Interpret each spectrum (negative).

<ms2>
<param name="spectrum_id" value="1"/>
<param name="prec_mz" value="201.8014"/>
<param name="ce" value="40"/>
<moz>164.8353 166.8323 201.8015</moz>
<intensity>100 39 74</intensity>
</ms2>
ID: Reads as inorganic or metal-containing ion. Retention 6.5 min.

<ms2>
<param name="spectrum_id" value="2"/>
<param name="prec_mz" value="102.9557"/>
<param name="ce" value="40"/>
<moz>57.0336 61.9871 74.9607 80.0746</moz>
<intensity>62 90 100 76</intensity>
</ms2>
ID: Reads as inorganic or metal-containing ion. A better scan would help confirm this. Retention 6.5 min.

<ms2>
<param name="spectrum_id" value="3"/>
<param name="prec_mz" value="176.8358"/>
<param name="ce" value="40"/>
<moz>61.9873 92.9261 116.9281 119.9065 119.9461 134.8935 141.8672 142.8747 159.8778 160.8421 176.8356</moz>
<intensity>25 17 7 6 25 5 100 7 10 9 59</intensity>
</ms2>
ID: Reads as inorganic or metal-containing ion. Retention 6.5 min.

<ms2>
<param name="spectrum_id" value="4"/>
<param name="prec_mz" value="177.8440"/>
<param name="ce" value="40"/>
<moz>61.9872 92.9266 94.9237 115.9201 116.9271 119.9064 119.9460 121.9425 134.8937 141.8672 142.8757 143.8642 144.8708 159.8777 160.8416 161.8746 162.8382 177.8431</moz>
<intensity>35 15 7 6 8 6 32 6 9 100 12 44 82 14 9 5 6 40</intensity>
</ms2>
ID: Reads as inorganic or metal-containing ion. The spectrum may be mixed. Retention 6.5 min.

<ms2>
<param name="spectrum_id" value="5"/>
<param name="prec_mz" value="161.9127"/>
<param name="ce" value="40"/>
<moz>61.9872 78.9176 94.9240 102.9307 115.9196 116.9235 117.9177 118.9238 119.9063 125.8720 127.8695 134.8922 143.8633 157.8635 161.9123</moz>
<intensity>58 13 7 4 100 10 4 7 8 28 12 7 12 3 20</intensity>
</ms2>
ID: Reads as inorganic or metal-containing ion. Retention 6.5 min.

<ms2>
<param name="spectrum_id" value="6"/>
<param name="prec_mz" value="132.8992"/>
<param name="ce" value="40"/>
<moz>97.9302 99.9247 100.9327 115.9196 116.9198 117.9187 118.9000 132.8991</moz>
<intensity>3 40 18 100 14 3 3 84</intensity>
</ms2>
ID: Reads as inorganic or metal-containing ion. The spectrum may be mixed. Retention 6.4 min.

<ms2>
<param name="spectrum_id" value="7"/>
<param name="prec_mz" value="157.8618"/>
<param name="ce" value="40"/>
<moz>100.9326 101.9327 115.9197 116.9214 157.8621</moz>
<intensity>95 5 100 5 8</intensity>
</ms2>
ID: Reads as inorganic or metal-containing ion. Retention 6.5 min.

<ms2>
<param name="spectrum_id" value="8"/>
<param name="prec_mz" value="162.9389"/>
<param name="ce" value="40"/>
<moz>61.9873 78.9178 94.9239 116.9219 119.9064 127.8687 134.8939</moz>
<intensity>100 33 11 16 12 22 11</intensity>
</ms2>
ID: Reads as inorganic or metal-containing ion. The spectrum may be mixed. Retention 6.5 min.

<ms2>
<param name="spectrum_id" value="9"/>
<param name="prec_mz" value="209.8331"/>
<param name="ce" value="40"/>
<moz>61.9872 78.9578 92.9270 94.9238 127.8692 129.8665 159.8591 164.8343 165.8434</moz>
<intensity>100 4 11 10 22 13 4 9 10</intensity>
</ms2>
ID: Reads as inorganic or metal-containing ion. The spectrum may be mixed. Retention 6.5 min.

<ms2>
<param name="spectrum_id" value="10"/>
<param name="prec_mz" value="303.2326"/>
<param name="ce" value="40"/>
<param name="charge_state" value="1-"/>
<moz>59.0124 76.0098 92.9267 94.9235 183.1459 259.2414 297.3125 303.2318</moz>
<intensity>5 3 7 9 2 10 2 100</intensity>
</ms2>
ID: Ion C20H31O2-, likely [M-H]- of C20H32O2; structure open. Retention 6.4 min.

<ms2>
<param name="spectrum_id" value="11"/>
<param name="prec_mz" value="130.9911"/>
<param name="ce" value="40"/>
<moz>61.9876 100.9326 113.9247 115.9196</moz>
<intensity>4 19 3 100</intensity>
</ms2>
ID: Reads as inorganic or metal-containing ion. Retention 6.5 min.

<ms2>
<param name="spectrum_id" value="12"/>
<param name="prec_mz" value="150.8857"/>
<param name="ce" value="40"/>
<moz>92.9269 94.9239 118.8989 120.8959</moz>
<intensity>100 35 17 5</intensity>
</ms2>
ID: Reads as inorganic or metal-containing ion. Retention 6.5 min.

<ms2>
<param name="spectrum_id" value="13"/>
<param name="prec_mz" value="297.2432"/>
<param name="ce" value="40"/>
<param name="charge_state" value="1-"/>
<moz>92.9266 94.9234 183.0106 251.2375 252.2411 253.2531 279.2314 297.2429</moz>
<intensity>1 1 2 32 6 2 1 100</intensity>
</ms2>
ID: The ion is C18H33O3-. Retention 6.4 min.

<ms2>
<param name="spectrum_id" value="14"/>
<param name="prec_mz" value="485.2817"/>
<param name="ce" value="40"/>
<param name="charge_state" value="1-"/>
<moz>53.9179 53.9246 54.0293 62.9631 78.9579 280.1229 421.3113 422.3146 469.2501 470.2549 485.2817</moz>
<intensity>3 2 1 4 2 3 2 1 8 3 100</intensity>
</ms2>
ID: Best ion formula, uncertain: C29H42O4P-. Retention 6.5 min.

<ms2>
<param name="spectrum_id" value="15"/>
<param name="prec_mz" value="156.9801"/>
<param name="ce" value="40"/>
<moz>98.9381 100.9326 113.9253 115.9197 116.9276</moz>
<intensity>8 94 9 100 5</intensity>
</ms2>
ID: Reads as inorganic or metal-containing ion. Retention 6.4 min.

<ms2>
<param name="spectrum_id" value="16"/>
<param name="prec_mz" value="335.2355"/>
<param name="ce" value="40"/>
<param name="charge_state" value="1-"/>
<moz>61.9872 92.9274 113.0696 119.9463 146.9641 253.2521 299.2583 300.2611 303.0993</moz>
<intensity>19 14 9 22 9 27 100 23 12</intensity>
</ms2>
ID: The ion is C18H36ClO3-. Retention 6.5 min.

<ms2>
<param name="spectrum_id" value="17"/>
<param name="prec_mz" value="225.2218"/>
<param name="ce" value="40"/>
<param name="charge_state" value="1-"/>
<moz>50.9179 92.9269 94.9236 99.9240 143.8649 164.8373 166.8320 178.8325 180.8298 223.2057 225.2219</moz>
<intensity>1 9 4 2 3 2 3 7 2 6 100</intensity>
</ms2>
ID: The ion is C15H29O-. A better scan would help confirm this. Retention 6.4 min.

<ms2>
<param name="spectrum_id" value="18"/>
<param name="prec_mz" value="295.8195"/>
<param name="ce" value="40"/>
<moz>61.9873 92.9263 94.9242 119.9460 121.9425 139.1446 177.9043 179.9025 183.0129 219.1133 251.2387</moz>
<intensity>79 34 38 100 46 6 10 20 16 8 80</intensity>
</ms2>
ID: Reads as inorganic or metal-containing ion. Retention 6.5 min.

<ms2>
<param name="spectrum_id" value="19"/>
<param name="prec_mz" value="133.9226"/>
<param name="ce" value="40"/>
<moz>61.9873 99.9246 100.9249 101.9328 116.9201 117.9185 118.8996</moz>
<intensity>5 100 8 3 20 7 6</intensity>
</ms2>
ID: Reads as inorganic or metal-containing ion. Retention 6.4 min.

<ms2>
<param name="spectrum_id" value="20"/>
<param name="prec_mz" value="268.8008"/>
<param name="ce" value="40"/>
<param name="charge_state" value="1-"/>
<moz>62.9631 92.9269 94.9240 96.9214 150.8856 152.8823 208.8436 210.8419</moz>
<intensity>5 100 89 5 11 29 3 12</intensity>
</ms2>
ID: Reads as inorganic or metal-containing ion. Retention 6.5 min.

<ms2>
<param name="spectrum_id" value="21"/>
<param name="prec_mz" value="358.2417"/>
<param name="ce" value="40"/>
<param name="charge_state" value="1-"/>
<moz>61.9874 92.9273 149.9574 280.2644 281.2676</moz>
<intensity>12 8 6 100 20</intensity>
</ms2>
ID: Best ion formula, uncertain: C19H36NO3S-. Retention 6.4 min.

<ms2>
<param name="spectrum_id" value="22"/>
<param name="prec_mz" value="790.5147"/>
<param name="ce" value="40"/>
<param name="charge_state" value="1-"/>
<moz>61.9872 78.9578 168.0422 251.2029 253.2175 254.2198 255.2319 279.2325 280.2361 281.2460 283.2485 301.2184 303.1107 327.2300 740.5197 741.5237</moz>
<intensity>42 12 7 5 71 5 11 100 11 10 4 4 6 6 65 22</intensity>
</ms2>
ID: Best ion formula, uncertain: C42H78ClNO8P-. Retention 6.4 min.

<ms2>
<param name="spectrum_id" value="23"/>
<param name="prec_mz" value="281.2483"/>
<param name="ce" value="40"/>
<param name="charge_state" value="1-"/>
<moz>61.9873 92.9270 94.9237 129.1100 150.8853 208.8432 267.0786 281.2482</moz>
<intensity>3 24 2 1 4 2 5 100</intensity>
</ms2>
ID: Best ion formula, uncertain: C18H33O2-. May be an in-source fragment. Retention 6.5 min.

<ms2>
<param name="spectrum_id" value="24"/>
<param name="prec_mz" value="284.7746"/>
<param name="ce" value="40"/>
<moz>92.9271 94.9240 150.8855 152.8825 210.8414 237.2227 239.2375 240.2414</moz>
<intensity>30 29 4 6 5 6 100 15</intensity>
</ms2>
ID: Reads as inorganic or metal-containing ion. The spectrum may be mixed. Retention 6.4 min.

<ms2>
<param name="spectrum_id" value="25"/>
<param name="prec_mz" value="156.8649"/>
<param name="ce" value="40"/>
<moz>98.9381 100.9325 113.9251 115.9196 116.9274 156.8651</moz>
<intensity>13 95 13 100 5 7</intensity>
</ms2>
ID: Reads as inorganic or metal-containing ion. The spectrum may be mixed. Retention 6.4 min.

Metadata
Sample origin: Homo sapiens
Mass spectrometer: Thermo Q Exactive HF-X Orbitrap
Strain: SNU-668 Erastin-resistant
Genotype: non-targeting control shRNA
Method: negative ion mode
Material: gastric cancer cells
Sample metadata: chromatography: Reversed phase; ACQUITY UPLC HSS T3 (100 x 2.1 mm, 1.8 µm); sample source: NC1
Title: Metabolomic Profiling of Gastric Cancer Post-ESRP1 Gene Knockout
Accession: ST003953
